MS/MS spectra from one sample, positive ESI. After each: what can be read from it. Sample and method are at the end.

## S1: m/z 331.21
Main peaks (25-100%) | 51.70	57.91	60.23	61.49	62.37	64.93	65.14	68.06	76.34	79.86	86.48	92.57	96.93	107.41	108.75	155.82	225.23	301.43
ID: Composition C15H32NaO6+; not identified further. Another ion of the same compound would help confirm this. Retention time: 1.1 min. Energy setting: 30.

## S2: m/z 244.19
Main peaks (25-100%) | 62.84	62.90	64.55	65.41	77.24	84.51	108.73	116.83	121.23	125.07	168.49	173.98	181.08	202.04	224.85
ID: Tentative composition C13H26NO3+. Another ion of the same compound would help confirm this. The spectrum may be mixed. Retention time: 1.1 min. Energy setting: 30.

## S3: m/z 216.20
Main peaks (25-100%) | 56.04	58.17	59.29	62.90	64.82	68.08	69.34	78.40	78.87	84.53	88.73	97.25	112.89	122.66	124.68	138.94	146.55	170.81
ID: Composition C12H26NO2+; not identified further. A better scan would help confirm this. The spectrum may be mixed. Retention time: 1.1 min. Energy setting: 30.

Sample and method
Instrument: Thermo Q Exactive HF-X Orbitrap
Run type: pooled QC
Method: reversed phase C30, polarity switching
This injection: sample source: Plasma VLDL Fraction; chromatography: Reversed phase; Thermo Accucore C30 (150 x 2.1 mm, 2.6 µm); sec fraction: QC Pool; material: Blood (plasma)
Data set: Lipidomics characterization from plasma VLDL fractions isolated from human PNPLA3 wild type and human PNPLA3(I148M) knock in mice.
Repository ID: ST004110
